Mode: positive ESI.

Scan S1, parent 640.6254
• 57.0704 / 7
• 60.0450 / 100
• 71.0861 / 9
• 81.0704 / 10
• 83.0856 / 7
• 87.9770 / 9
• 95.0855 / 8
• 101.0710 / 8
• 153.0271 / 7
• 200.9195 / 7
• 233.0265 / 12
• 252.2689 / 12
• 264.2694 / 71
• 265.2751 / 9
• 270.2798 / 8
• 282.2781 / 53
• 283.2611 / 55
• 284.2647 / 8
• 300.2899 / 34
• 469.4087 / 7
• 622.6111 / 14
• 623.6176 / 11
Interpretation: Ion C40H82NO4+, likely [M+H]+ of C40H81NO4; structure open. RT 452 s.
Peak assignments: 57.0704 = C4H9+; 60.0450 = C2H6NO+; 71.0861 = C5H11+; 81.0704 = C6H9+; 83.0856 = C6H11+; 95.0855 = C7H11+; 252.2689 = C17H34N+; 264.2694 = C18H34N+; 270.2798 = C17H36NO+; 282.2781 = C18H36NO+; 300.2899 = C18H38NO2+; 622.6111 = C40H80NO3+ loss of H2O

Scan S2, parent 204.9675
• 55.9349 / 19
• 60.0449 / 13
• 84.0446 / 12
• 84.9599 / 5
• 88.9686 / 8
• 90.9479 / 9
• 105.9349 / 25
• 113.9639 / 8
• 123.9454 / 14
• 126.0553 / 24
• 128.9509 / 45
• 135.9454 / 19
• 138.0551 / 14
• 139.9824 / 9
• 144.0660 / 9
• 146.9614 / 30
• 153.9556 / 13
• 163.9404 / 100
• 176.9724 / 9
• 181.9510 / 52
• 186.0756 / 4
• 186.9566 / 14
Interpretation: Reads as inorganic or metal-containing ion. RT 502 s.

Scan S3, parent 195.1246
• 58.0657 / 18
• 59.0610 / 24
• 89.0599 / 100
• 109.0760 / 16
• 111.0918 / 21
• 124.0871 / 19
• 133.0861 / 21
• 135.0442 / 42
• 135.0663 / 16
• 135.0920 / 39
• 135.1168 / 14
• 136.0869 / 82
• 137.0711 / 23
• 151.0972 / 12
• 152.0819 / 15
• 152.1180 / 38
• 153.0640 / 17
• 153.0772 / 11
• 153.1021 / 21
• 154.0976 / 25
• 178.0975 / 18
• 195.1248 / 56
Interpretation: Ion formula C9H15N4O+; adduct and structure open. Another ion of the same compound would help confirm this. RT 417 s.
Peak assignments: 58.0657 = C3H8N+; 59.0610 = C2H7N2+; 109.0760 = C6H9N2+ loss of C3H6N2O; 111.0918 = C6H11N2+ loss of C3H4N2O; 124.0871 = C6H10N3+ loss of C3H5NO; 135.0663 = C6H7N4+ loss of C3H8O; 135.0920 = C8H11N2+ loss of CH4N2O; 136.0869 = C7H10N3+ loss of C2H5NO; 137.0711 = C7H9N2O+ loss of C2H6N2; 151.0972 = C7H11N4+ loss of C2H4O; 152.0819 = C7H10N3O+ loss of C2H5N; 152.1180 = C8H14N3+ loss of HNCO; 153.0772 = C6H9N4O+ loss of C3H6; 153.1021 = C8H13N2O+ loss of CH2N2; 154.0976 = C7H12N3O+ loss of C2H3N; 178.0975 = C9H12N3O+ loss of NH3; 195.1248 = C9H15N4O+ precursor

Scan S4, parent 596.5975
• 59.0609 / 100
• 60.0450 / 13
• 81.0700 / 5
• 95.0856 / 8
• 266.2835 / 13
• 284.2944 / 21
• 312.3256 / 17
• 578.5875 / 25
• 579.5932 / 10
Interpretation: Ion formula C38H78NO3+; adduct and structure open. Some main peaks are unassigned, so the spectrum may be mixed. RT 456 s.

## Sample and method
Sample origin: Homo sapiens
Mass spectrometer: Q Exactive
Run type: standard
Extract: ethanol-water (9:1)
Method: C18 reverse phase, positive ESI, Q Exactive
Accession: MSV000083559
